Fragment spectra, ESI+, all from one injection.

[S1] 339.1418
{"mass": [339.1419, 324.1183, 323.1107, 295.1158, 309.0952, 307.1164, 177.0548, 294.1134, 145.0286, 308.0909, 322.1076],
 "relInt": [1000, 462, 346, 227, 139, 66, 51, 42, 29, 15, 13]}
Losses from the precursor: CH4O to 307.1164. Ranked ion formulas (unconfirmed): C21H23O2S+, score 0.18. Collision energy 27.5.

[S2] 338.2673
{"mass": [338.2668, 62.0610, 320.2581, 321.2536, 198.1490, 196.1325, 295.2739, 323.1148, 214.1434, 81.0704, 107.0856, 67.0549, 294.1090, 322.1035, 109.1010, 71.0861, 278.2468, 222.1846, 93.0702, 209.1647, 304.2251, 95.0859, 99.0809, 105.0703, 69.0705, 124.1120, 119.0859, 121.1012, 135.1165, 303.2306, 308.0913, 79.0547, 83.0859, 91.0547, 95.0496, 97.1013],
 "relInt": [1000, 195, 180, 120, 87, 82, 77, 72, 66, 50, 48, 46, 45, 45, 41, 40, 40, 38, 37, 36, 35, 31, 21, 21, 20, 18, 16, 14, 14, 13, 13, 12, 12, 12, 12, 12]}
Losses from the precursor: H2O to 320.2581, C2H4O2 to 278.2468. Low-mass fragments fit 124.1120 C8H14N+, 121.1012 C9H13+, 119.0859 C9H11+, 109.1010 C8H13+, 107.0856 C8H11+, 105.0703 C8H9+, 99.0809 C6H11O+, 97.1013 C7H13+, 95.0859 C7H11+, 95.0496 C6H7O+, 93.0702 C7H9+, 91.0547 C7H7+, 83.0859 C6H11+, 81.0704 C6H9+, 79.0547 C6H7+, 71.0861 C5H11+, 69.0705 C5H9+, 67.0549 C5H7+. Collision energy 27.5.

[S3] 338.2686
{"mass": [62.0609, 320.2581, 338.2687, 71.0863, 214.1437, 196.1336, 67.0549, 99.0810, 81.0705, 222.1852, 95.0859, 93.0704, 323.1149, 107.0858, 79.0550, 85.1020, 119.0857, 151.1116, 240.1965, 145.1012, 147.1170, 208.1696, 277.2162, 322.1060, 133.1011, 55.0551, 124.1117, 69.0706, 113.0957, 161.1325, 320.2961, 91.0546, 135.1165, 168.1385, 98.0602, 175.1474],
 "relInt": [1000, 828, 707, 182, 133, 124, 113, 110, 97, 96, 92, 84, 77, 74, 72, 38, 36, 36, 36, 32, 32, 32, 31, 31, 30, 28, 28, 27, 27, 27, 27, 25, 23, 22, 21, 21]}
Probably NAE 18:3;O, C20H35NO3, as [M+H]+. Collision energy 27.5.
Assigned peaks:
62.0609 C2H8NO+
67.0549 C5H7+
71.0863 C5H11+
79.0550 C6H7+
81.0705 C6H9+
93.0704 C7H9+
95.0859 C7H11+
99.0810 C6H11O+
107.0858 C8H11+
196.1336 C11H18NO2+
214.1437 C11H20NO3+
222.1852 C14H24NO+
320.2581 C20H34NO2+ (loss of H2O)
338.2687 C20H36NO3+ precursor

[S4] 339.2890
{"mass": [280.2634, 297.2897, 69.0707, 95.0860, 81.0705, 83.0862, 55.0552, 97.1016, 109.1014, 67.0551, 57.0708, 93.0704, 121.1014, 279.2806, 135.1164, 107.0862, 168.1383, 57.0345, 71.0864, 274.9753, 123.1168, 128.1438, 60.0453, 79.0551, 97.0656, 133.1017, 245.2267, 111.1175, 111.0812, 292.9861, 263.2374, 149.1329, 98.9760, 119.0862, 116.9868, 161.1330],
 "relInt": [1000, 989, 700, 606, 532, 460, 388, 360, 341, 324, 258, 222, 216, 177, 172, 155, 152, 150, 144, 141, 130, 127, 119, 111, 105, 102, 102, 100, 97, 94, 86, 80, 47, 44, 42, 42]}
Low-mass fragments fit 149.1329 C11H17+, 133.1017 C10H13+, 128.1438 C8H18N+, 123.1168 C9H15+, 121.1014 C9H13+, 111.1175 C8H15+, 111.0812 C7H11O+, 109.1014 C8H13+, 107.0862 C8H11+, 97.1016 C7H13+, 97.0656 C6H9O+, 95.0860 C7H11+, 93.0704 C7H9+, 83.0862 C6H11+, 81.0705 C6H9+. Collision energy 27.5.

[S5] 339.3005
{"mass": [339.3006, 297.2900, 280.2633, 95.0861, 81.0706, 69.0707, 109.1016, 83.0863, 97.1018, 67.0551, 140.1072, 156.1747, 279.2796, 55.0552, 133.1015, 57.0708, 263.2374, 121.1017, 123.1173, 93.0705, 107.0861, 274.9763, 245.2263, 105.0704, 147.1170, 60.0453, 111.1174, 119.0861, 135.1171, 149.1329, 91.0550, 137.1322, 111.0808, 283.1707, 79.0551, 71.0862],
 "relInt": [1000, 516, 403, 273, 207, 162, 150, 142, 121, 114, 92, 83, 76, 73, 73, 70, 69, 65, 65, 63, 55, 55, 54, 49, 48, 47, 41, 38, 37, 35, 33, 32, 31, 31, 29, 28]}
Losses from the precursor: C2H2O to 297.2900, C2H4O2 to 279.2796. Ranked ion formulas (unconfirmed): C20H39N2O2+, score 0.54. If C20H39N2O2+: fragment formulas: 297.2900 C18H37N2O+, 280.2633 C18H34NO+, 279.2796 C18H35N2+, 263.2374 C18H31O+, 245.2263 C18H29+, 156.1747 C10H22N+, 149.1329 C11H17+, 147.1170 C11H15+, 140.1072 C8H14NO+, 137.1322 C10H17+, 135.1171 C10H15+, 133.1015 C10H13+, 123.1173 C9H15+, 121.1017 C9H13+, 119.0861 C9H11+, 111.1174 C8H15+, 111.0808 C7H11O+, 109.1016 C8H13+, 107.0861 C8H11+, 105.0704 C8H9+, 97.1018 C7H13+, 95.0861 C7H11+, 93.0705 C7H9+, 91.0550 C7H7+, 83.0863 C6H11+, 81.0706 C6H9+, 79.0551 C6H7+, 71.0862 C5H11+, 69.0707 C5H9+, 67.0551 C5H7+, 60.0453 C2H6NO+, 57.0708 C4H9+, 55.0552 C4H7+. Collision energy 27.5.

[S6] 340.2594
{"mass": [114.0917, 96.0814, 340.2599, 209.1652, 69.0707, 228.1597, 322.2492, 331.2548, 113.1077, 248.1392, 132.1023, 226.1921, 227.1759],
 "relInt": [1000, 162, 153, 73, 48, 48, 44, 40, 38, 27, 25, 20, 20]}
Tentatively O=C1CCCCCNC(=O)CCCCCNC(=O)CCCCCN1 (C18H33N3O3, [M+H]+). Collision energy 27.5.
Assigned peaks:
69.0707 C5H9+
96.0814 C6H10N+
114.0917 C6H12NO+
209.1652 C12H21N2O+
228.1597 C12H22NO3+
322.2492 C18H32N3O2+ (loss of H2O)
340.2599 C18H34N3O3+ precursor
Structure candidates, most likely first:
0.70 O=C1CCCCCNC(=O)CCCCCNC(=O)CCCCCN1 as [M+H]+
0.05 6-[6-(6-aminohexanoylamino)hexanoylamino]hexanoic acid, NCCCCCC(=O)NCCCCCC(=O)NCCCCCC(=O)O as [M+H-H2O]+
0.25 other

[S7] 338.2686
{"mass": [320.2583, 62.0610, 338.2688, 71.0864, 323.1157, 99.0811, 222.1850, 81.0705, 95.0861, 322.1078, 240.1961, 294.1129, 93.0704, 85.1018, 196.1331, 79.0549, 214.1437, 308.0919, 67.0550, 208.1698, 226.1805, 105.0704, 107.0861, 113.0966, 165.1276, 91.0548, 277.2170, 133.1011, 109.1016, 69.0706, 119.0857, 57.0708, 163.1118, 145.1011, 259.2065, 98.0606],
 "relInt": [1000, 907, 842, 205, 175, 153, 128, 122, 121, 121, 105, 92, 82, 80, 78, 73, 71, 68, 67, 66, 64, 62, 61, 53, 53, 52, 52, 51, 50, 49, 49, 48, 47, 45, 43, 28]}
Probably NAE 18:3;O, C20H35NO3, as [M+H]+. Collision energy 27.5.
Assigned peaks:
57.0708 C4H9+
62.0610 C2H8NO+
67.0550 C5H7+
69.0706 C5H9+
71.0864 C5H11+
79.0549 C6H7+
81.0705 C6H9+
85.1018 C6H13+
91.0548 C7H7+
93.0704 C7H9+
95.0861 C7H11+
99.0811 C6H11O+
105.0704 C8H9+
107.0861 C8H11+
109.1016 C8H13+
113.0966 C7H13O+
119.0857 C9H11+
133.1011 C10H13+
145.1011 C11H13+
163.1118 C11H15O+
165.1276 C11H17O+
196.1331 C11H18NO2+
208.1698 C13H22NO+
214.1437 C11H20NO3+
222.1850 C14H24NO+
226.1805 C13H24NO2+
240.1961 C14H26NO2+ (loss of C6H10O)
259.2065 C18H27O+ (loss of C2H9NO2)
277.2170 C18H29O2+ (loss of C2H7NO)
320.2583 C20H34NO2+ (loss of H2O)
338.2688 C20H36NO3+ precursor

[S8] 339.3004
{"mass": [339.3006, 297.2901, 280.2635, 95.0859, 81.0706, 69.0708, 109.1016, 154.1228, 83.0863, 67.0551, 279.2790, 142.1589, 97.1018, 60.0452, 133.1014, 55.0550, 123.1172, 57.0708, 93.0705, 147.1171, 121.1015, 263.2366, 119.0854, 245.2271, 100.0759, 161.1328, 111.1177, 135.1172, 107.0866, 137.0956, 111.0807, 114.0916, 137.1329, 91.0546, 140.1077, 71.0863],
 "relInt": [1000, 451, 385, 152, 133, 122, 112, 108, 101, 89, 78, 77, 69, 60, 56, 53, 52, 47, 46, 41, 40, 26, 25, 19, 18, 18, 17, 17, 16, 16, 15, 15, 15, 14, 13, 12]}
Losses from the precursor: C2H2O to 297.2901, C2H4O2 to 279.2790. Ranked ion formulas (unconfirmed): C20H39N2O2+, score 0.53. If C20H39N2O2+: fragment formulas: 297.2901 C18H37N2O+, 280.2635 C18H34NO+, 279.2790 C18H35N2+, 263.2366 C18H31O+, 245.2271 C18H29+, 154.1228 C9H16NO+, 147.1171 C11H15+, 142.1589 C9H20N+, 133.1014 C10H13+, 123.1172 C9H15+, 121.1015 C9H13+, 119.0854 C9H11+, 109.1016 C8H13+, 97.1018 C7H13+, 95.0859 C7H11+, 93.0705 C7H9+, 83.0863 C6H11+, 81.0706 C6H9+, 69.0708 C5H9+, 67.0551 C5H7+, 60.0452 C2H6NO+, 57.0708 C4H9+, 55.0550 C4H7+. Collision energy 27.5.

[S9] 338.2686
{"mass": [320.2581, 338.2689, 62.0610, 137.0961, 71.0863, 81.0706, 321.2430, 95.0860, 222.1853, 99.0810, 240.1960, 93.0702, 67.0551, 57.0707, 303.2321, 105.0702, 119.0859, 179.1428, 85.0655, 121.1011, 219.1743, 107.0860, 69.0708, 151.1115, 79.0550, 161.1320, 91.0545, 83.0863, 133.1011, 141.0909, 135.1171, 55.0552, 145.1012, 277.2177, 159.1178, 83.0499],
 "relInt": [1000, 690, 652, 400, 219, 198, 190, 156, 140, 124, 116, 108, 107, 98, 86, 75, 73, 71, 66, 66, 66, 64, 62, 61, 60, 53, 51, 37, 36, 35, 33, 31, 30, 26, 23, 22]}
Tentatively the lipid NAE 18:3;O (C20H35NO3, [M+H]+). Collision energy 27.5.
Assigned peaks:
57.0707 C4H9+
62.0610 C2H8NO+
67.0551 C5H7+
69.0708 C5H9+
71.0863 C5H11+
79.0550 C6H7+
81.0706 C6H9+
85.0655 C5H9O+
91.0545 C7H7+
93.0702 C7H9+
95.0860 C7H11+
99.0810 C6H11O+
105.0702 C8H9+
107.0860 C8H11+
119.0859 C9H11+
121.1011 C9H13+
137.0961 C9H13O+
151.1115 C10H15O+
161.1320 C12H17+
179.1428 C12H19O+
219.1743 C15H23O+
222.1853 C14H24NO+
240.1960 C14H26NO2+ (loss of C6H10O)
303.2321 C20H31O2+ (loss of H2O + NH3)
320.2581 C20H34NO2+ (loss of H2O)
321.2430 C20H33O3+ (loss of NH3)
338.2689 C20H36NO3+ precursor

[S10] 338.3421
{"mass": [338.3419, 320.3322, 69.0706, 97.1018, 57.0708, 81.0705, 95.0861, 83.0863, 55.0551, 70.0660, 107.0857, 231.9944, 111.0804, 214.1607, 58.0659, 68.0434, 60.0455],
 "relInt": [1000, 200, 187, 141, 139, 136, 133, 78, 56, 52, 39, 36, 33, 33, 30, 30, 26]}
C22H44NO+; most likely C22H43NO as [M+H]+. No structure assigned. Collision energy 27.5.
Assigned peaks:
55.0551 C4H7+
57.0708 C4H9+
58.0659 C3H8N+
60.0455 C2H6NO+
69.0706 C5H9+
70.0660 C4H8N+
81.0705 C6H9+
83.0863 C6H11+
95.0861 C7H11+
97.1018 C7H13+
107.0857 C8H11+
111.0804 C7H11O+
320.3322 C22H42N+ (loss of H2O)
338.3419 C22H44NO+ precursor

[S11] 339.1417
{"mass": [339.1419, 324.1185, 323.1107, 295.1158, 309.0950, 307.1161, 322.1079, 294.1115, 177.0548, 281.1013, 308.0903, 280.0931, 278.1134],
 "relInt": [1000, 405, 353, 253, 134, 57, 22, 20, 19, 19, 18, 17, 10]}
Losses from the precursor: CH4O to 307.1161. Ranked ion formulas (unconfirmed): C15H24NaO7+, score 0.28. Collision energy 27.5.

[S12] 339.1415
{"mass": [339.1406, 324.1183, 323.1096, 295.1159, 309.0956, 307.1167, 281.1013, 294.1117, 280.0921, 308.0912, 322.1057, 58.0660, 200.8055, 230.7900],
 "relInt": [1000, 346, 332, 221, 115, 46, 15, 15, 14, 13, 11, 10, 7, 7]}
Losses from the precursor: CH4O to 307.1167. Ranked ion formulas (unconfirmed): C21H23O2S+, score 0.44; C15H24NaO7+, score 0.40. Collision energy 27.5.

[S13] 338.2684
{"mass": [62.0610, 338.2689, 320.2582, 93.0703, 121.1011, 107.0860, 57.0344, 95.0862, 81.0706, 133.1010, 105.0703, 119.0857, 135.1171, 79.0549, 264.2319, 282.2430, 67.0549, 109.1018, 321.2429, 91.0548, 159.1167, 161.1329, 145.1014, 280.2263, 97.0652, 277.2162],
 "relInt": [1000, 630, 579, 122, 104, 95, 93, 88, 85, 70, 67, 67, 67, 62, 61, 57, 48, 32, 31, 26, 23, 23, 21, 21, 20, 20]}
Tentatively the lipid NAE 18:3;O (C20H35NO3, [M+H]+). Collision energy 27.5.
Assigned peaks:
57.0344 C3H5O+
62.0610 C2H8NO+
67.0549 C5H7+
79.0549 C6H7+
81.0706 C6H9+
93.0703 C7H9+
95.0862 C7H11+
105.0703 C8H9+
107.0860 C8H11+
119.0857 C9H11+
121.1011 C9H13+
133.1010 C10H13+
135.1171 C10H15+
264.2319 C17H30NO+ (loss of C3H6O2)
282.2430 C17H32NO2+ (loss of C3H4O)
320.2582 C20H34NO2+ (loss of H2O)
338.2689 C20H36NO3+ precursor

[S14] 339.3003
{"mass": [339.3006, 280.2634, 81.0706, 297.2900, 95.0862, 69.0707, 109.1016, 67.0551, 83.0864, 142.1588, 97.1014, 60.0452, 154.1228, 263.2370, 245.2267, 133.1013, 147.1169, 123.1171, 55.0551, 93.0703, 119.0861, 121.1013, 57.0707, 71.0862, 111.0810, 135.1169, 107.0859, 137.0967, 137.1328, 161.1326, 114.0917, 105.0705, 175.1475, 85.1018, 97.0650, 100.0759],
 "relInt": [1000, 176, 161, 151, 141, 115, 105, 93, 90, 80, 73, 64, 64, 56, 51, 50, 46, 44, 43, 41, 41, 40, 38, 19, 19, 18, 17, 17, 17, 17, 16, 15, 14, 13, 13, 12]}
Losses from the precursor: C2H2O to 297.2900. Low-mass fragments fit 154.1228 C9H16NO+, 142.1588 C9H20N+, 137.1328 C10H17+, 137.0967 C9H13O+, 135.1169 C10H15+, 133.1013 C10H13+, 123.1171 C9H15+, 121.1013 C9H13+, 119.0861 C9H11+, 114.0917 C6H12NO+, 111.0810 C7H11O+, 109.1016 C8H13+, 107.0859 C8H11+, 105.0705 C8H9+, 100.0759 C5H10NO+, 97.1014 C7H13+, 97.0650 C6H9O+, 95.0862 C7H11+, 93.0703 C7H9+, 85.1018 C6H13+, 71.0862 C5H11+. Collision energy 27.5.

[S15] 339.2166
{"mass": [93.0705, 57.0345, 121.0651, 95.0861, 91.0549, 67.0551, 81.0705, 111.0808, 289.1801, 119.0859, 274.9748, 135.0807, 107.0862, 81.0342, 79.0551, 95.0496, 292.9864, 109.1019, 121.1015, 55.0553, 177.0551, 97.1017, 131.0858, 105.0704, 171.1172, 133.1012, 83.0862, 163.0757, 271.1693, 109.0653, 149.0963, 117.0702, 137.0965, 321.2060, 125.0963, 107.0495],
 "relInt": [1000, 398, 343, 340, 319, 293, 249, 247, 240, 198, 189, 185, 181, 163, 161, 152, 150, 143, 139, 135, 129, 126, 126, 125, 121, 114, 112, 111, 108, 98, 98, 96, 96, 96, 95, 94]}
C19H31O5+; most likely C19H30O5 as [M+H]+. No structure assigned. Collision energy 27.5.
Assigned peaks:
55.0553 C4H7+
57.0345 C3H5O+
67.0551 C5H7+
79.0551 C6H7+
81.0342 C5H5O+
81.0705 C6H9+
83.0862 C6H11+
91.0549 C7H7+
93.0705 C7H9+
95.0496 C6H7O+
95.0861 C7H11+
97.1017 C7H13+
105.0704 C8H9+
107.0495 C7H7O+
107.0862 C8H11+
109.0653 C7H9O+
109.1019 C8H13+
111.0808 C7H11O+
117.0702 C9H9+
119.0859 C9H11+
121.0651 C8H9O+
121.1015 C9H13+
125.0963 C8H13O+
131.0858 C10H11+
133.1012 C10H13+
135.0807 C9H11O+
137.0965 C9H13O+
149.0963 C10H13O+
163.0757 C10H11O2+
171.1172 C13H15+
177.0551 C10H9O3+
271.1693 C18H23O2+ (loss of CH8O3)
289.1801 C18H25O3+ (loss of CH6O2)
321.2060 C19H29O4+ (loss of H2O)

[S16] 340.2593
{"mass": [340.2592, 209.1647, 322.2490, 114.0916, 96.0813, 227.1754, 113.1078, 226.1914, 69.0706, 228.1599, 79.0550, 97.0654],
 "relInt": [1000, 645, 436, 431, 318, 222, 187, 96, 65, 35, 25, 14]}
Likely O=C1CCCCCNC(=O)CCCCCNC(=O)CCCCCN1 (C18H33N3O3, [M+H]+). Likely class: Lactams. Collision energy 27.5.
Assigned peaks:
69.0706 C5H9+
96.0813 C6H10N+
113.1078 C6H13N2+
114.0916 C6H12NO+
209.1647 C12H21N2O+
226.1914 C12H24N3O+
227.1754 C12H23N2O2+
228.1599 C12H22NO3+
322.2490 C18H32N3O2+ (loss of H2O)
340.2592 C18H34N3O3+ precursor
Structure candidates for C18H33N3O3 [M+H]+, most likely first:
0.75 O=C1CCCCCNC(=O)CCCCCNC(=O)CCCCCN1
0.25 other

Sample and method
Organism listed for the study: Astragalus membranaceus
Mass spectrometer: Q Exactive
Data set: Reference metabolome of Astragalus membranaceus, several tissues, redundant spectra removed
